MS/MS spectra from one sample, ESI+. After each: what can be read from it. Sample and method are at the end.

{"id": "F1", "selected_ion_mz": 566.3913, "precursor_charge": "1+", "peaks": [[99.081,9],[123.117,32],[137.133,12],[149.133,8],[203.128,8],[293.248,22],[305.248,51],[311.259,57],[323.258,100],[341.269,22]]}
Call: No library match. No formula scored well. Fragments with one fitting formula: 149.133 C11H17+, 137.133 C10H17+, 123.117 C9H15+, 99.081 C6H11O+. Observed at 5.7 min.

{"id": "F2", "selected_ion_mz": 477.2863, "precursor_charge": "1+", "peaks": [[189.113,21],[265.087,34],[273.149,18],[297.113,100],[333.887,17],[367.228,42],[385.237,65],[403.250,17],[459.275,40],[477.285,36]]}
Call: Composition C27H41O7+; not identified further. A better scan would help confirm this. Confidence 0.95. Observed at 6.1 min.
Peak formulas, by exact mass: 477.285: precursor; 459.275: C27H39O6+ loss of H2O; 403.250: C24H35O5+ loss of C3H6O2; 385.237: C24H33O4+ loss of C3H8O3; 367.228: C24H31O3+; 273.149: C17H21O3+; 189.113: C9H17O4+

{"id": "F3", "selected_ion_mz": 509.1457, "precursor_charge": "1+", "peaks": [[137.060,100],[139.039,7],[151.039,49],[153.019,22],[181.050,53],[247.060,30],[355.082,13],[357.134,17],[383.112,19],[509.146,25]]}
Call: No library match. Tentative formulas, best first: C27H25O10+ 0.27. Fragments with one fitting formula: 139.039 C7H7O3+. Observed at 6.4 min.

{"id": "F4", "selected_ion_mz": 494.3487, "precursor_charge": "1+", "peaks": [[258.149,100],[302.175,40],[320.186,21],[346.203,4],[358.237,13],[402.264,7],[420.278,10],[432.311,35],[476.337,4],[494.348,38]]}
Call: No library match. No formula scored well. Observed at 6.4 min.

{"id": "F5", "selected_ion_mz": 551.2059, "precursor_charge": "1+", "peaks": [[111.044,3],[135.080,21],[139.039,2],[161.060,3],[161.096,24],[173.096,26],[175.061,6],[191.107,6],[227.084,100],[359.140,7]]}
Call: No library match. Tentative formulas, best first: C26H35N2O9S+ 0.12. Observed at 6.4 min.

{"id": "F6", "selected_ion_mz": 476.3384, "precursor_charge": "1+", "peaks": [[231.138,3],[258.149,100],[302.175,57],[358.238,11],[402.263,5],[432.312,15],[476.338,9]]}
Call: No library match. Tentative formulas, best first: C28H46NO5+ 0.62. If C28H46NO5+: assigned ions: 432.312 C26H42NO4+, 402.263 C24H36NO4+, 358.238 C22H32NO3+, 302.175 C18H24NO3+, 258.149 C16H20NO2+. Observed at 6.5 min.

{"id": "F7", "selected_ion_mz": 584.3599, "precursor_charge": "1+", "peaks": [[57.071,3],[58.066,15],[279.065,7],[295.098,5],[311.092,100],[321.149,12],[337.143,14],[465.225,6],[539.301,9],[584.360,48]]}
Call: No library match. Tentative formulas, best first: C34H50NO7+ 0.29. Observed at 6.5 min.

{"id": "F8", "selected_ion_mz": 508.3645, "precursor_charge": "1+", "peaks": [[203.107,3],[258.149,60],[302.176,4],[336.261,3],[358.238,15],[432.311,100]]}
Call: Ion formula probably C29H50NO6+. A better scan would help confirm this. Confidence 0.79. Observed at 6.6 min.
Peak formulas, by exact mass: 432.311: C26H42NO4+ loss of C3H8O2; 258.149: C16H20NO2+

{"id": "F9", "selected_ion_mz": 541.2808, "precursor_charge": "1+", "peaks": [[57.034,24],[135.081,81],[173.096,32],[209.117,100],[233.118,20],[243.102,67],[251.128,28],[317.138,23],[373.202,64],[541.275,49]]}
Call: C31H41O8+; most likely C31H40O8 as [M+H]+. No structure assigned. Confidence 0.76. Observed at 6.9 min.
Peak formulas, by exact mass: 541.275: precursor; 373.202: C22H29O5+; 317.138: C18H21O5+; 251.128: C14H19O4+; 243.102: C15H15O3+; 233.118: C14H17O3+; 209.117: C12H17O3+; 173.096: C12H13O+; 135.081: C9H11O+; 57.034: C3H5O+

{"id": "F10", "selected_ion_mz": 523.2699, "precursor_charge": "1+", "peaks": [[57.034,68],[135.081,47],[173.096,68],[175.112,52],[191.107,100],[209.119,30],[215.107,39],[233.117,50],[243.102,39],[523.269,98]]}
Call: C31H39O7+; most likely C31H38O7 as [M+H]+. No structure assigned. Confidence 0.70. Observed at 6.9 min.
Peak formulas, by exact mass: 523.269: precursor; 243.102: C15H15O3+; 233.117: C14H17O3+; 215.107: C14H15O2+; 209.119: C12H17O3+; 191.107: C12H15O2+; 175.112: C12H15O+; 173.096: C12H13O+; 135.081: C9H11O+; 57.034: C3H5O+

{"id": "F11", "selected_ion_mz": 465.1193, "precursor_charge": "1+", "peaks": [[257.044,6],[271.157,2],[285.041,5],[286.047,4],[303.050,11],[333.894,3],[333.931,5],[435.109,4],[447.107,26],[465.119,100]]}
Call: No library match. No formula scored well. Precursor loses CH2O to 435.109. Observed at 6.9 min.

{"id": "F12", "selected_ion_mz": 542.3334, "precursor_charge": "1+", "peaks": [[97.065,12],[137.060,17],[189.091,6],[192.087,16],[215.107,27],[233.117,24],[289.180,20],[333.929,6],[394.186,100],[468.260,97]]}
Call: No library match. No formula scored well. Fragments with one fitting formula: 97.065 C6H9O+. Observed at 6.9 min.

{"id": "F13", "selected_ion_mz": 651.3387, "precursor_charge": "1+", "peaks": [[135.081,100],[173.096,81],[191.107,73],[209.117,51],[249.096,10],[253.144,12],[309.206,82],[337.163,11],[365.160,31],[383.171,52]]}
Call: C34H51O12+; most likely C34H50O12 as [M+H]+. No structure assigned. Class: Benzene and substituted derivatives. Confidence 0.87. Observed at 7.0 min.
Peak formulas, by exact mass: 383.171: C19H27O8+; 365.160: C19H25O7+; 309.206: C18H29O4+; 253.144: C14H21O4+; 249.096: C10H17O7+; 209.117: C12H17O3+; 191.107: C12H15O2+; 173.096: C12H13O+; 135.081: C9H11O+

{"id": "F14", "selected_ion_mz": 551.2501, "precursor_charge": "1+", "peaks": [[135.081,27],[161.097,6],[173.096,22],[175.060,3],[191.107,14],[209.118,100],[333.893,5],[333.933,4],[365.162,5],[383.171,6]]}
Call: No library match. Tentative formulas, best first: C28H39O11+ 0.46. Fragments with one fitting formula: 135.081 C9H11O+. Observed at 7.1 min.

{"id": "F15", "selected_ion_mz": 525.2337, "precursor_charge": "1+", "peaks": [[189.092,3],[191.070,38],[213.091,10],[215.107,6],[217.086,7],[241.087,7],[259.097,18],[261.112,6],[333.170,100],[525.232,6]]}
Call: Ion formula probably C26H37O11+. Confidence 0.81. Observed at 7.1 min.
Peak formulas, by exact mass: 525.232: precursor; 333.170: C19H25O5+; 261.112: C15H17O4+; 259.097: C15H15O4+; 241.087: C15H13O3+; 217.086: C13H13O3+; 215.107: C14H15O2+; 213.091: C14H13O2+; 191.070: C11H11O3+

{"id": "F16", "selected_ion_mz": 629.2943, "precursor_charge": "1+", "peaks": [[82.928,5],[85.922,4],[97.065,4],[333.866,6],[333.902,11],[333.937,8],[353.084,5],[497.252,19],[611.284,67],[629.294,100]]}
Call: C32H46NaO11+; most likely C32H46O11 as [M+Na]+. No structure assigned. Class: Benzene and substituted derivatives. This ion alone may not settle the call. Confidence 0.87. Observed at 7.2 min.
Peak formulas, by exact mass: 629.294: precursor; 611.284: C32H44NaO10+ loss of H2O; 497.252: C27H38NaO7+; 353.084: C14H18NaO9+; 97.065: C6H9O+

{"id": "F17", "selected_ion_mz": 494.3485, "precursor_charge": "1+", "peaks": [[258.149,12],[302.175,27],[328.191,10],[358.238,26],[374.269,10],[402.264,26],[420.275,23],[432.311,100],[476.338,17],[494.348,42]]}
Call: Ion formula probably C28H48NO6+. Confidence 0.53. Observed at 7.2 min.
Peak formulas, by exact mass: 494.348: precursor; 476.338: C28H46NO5+ loss of H2O; 432.311: C26H42NO4+ loss of C2H6O2; 420.275: C24H38NO5+ loss of C4H10O; 374.269: C23H36NO3+; 258.149: C16H20NO2+

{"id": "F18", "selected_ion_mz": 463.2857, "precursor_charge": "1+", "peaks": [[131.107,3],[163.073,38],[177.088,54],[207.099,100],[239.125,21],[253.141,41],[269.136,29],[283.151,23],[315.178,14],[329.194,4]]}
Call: Ion formula probably C19H39N6O7+. Confidence 0.58. Observed at 7.3 min.
Peak formulas, by exact mass: 315.178: C12H23N6O4+; 283.151: C10H23N2O7+; 269.136: C9H21N2O7+; 207.099: C8H11N6O+; 177.088: C7H9N6+; 163.073: C6H7N6+

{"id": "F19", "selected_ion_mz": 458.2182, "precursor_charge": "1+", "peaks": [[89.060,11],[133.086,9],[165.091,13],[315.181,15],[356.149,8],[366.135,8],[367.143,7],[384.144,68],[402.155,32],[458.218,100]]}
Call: Ion formula probably C25H32NO7+. Confidence 0.76. Observed at 7.3 min.
Peak formulas, by exact mass: 458.218: precursor; 402.155: C21H24NO7+ loss of C4H8; 384.144: C21H22NO6+ loss of C4H10O; 367.143: C21H21NO5+•; 356.149: C20H22NO5+; 315.181: C16H27O6+; 165.091: C10H13O2+

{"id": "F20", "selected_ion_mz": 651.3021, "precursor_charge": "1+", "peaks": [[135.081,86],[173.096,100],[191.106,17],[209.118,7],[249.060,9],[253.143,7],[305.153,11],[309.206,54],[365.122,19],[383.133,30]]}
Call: Ion formula probably C33H47O13+. This ion alone may not settle the call. Confidence 0.53. Observed at 7.3 min.
Peak formulas, by exact mass: 383.133: C18H23O9+; 365.122: C18H21O8+; 309.206: C18H29O4+; 305.153: C21H21O2+; 253.143: C14H21O4+; 249.060: C9H13O8+; 209.118: C12H17O3+; 191.106: C12H15O2+; 173.096: C12H13O+; 135.081: C9H11O+

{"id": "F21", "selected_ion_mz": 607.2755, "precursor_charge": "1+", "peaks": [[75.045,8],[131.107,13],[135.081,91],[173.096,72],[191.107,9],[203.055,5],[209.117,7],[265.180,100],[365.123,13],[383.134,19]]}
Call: C31H43O12+; most likely C31H42O12 as [M+H]+. No structure assigned. Confidence 0.86. Observed at 7.4 min.
Peak formulas, by exact mass: 383.134: C18H23O9+; 365.123: C18H21O8+; 265.180: C16H25O3+; 209.117: C12H17O3+; 203.055: C8H11O6+; 191.107: C12H15O2+; 173.096: C12H13O+; 135.081: C9H11O+; 131.107: C7H15O2+; 75.045: C3H7O2+

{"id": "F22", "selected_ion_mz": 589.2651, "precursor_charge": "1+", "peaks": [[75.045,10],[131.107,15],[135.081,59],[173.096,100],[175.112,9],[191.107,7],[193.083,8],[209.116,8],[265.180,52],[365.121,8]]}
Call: Ion formula probably C31H41O11+. Confidence 0.51. Observed at 7.4 min.
Peak formulas, by exact mass: 265.180: C16H25O3+; 191.107: C12H15O2+; 175.112: C12H15O+; 173.096: C12H13O+; 135.081: C9H11O+; 131.107: C7H15O2+; 75.045: C3H7O2+

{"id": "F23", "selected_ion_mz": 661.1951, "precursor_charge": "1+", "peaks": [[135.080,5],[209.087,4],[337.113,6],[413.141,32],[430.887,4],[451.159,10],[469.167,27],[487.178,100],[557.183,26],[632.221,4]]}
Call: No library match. Tentative formulas, best first: C26H38NaO18+ 0.49. Observed at 7.4 min.

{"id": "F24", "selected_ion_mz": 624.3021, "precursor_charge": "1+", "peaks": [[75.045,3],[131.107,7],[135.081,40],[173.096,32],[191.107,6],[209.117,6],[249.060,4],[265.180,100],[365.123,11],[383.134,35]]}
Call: Ion formula probably C31H46NO12+. This ion alone may not settle the call. Confidence 0.88. Observed at 7.4 min.
Peak formulas, by exact mass: 383.134: C18H23O9+; 365.123: C18H21O8+; 265.180: C16H25O3+; 249.060: C9H13O8+; 209.117: C12H17O3+; 191.107: C12H15O2+; 173.096: C12H13O+; 135.081: C9H11O+; 131.107: C7H15O2+

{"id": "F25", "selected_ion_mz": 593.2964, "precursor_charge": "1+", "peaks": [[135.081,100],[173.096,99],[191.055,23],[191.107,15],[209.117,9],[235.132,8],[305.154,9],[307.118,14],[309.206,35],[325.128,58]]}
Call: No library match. Tentative formulas, best first: C31H45O11+ 0.75. The first would be C31H44O11 as [M+H]+. If C31H45O11+: peaks explained: 325.128 C16H21O7+, 309.206 C18H29O4+, 307.118 C16H19O6+, 305.154 C21H21O2+, 209.117 C12H17O3+, 191.107 C12H15O2+, 191.055 C7H11O6+, 173.096 C12H13O+, 135.081 C9H11O+. Observed at 7.4 min.

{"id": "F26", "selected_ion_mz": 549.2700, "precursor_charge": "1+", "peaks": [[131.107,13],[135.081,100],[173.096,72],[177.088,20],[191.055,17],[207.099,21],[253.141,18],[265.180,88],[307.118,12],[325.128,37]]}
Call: Ion formula probably C29H41O10+. Confidence 0.51. Observed at 7.4 min.
Peak formulas, by exact mass: 325.128: C16H21O7+; 307.118: C16H19O6+; 265.180: C16H25O3+; 191.055: C7H11O6+; 173.096: C12H13O+; 135.081: C9H11O+; 131.107: C7H15O2+

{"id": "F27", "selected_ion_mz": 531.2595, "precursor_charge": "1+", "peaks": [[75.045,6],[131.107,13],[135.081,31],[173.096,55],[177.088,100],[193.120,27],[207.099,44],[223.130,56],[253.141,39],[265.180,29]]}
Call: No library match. No formula scored well. Fragments with one fitting formula: 135.081 C9H11O+, 131.107 C7H15O2+, 75.045 C3H7O2+. Observed at 7.5 min.

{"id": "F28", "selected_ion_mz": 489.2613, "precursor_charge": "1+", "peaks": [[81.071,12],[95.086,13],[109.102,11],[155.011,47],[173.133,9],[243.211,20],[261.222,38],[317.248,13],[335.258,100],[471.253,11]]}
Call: Ion formula probably C24H42O8P+. Confidence 0.79. Observed at 7.5 min.
Peak formulas, by exact mass: 471.253: C24H40O7P+ loss of H2O; 335.258: C21H35O3+; 317.248: C21H33O2+; 261.222: C18H29O+; 243.211: C18H27+; 173.133: C13H17+; 155.011: C3H8O5P+; 109.102: C8H13+; 95.086: C7H11+; 81.071: C6H9+

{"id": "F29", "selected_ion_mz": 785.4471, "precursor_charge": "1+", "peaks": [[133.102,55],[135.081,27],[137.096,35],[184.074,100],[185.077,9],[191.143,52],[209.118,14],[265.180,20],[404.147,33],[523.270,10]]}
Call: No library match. No formula scored well. Fragments with one fitting formula: 137.096 C9H13O+, 135.081 C9H11O+, 133.102 C10H13+. Observed at 7.6 min.

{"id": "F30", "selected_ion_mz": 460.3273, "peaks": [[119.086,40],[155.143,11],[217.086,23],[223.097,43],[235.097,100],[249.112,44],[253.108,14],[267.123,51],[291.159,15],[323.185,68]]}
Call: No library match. Tentative formulas, best first: C24H46NO7+ 0.23. Fragments with one fitting formula: 119.086 C9H11+. Observed at 7.7 min.

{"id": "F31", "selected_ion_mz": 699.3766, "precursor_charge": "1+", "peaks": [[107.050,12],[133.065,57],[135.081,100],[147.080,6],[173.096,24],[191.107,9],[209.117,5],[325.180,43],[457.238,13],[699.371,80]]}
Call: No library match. Tentative formulas, best first: C36H61O9P2+ 0.12. Fragments with one fitting formula: 135.081 C9H11O+, 107.050 C7H7O+. Observed at 7.7 min.

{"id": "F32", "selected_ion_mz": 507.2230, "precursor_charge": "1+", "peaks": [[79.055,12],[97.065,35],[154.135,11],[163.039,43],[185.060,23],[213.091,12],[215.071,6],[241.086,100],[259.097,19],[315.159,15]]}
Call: Ion formula probably C26H35O10+. Confidence 0.86. Observed at 7.7 min.
Peak formulas, by exact mass: 315.159: C19H23O4+; 259.097: C15H15O4+; 241.086: C15H13O3+; 215.071: C13H11O3+; 213.091: C14H13O2+; 185.060: C12H9O2+; 163.039: C9H7O3+; 97.065: C6H9O+; 79.055: C6H7+

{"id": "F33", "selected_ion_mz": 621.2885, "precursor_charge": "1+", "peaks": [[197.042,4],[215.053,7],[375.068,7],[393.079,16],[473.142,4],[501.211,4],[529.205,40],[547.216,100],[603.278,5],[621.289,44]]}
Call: C30H46NaO12+; most likely C30H46O12 as [M+Na]+. No structure assigned. Confidence 0.85. Observed at 7.8 min.
Peak formulas, by exact mass: 621.289: precursor; 603.278: C30H44NaO11+ loss of H2O; 547.216: C26H36NaO11+ loss of C4H10O; 393.079: C16H18NaO10+; 375.068: C16H16NaO9+; 215.053: C7H12NaO6+

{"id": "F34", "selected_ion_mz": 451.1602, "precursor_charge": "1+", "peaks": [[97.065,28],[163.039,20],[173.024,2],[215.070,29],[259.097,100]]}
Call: Ion formula probably C22H27O10+. Confidence 0.82. Observed at 7.8 min.
Peak formulas, by exact mass: 259.097: C15H15O4+; 215.070: C13H11O3+; 163.039: C9H7O3+; 97.065: C6H9O+

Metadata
Species: Berberis aquifolium
Instrument: Orbitrap Fusion
Setting: botanical garden, adult live plants
Material: leaf
Title: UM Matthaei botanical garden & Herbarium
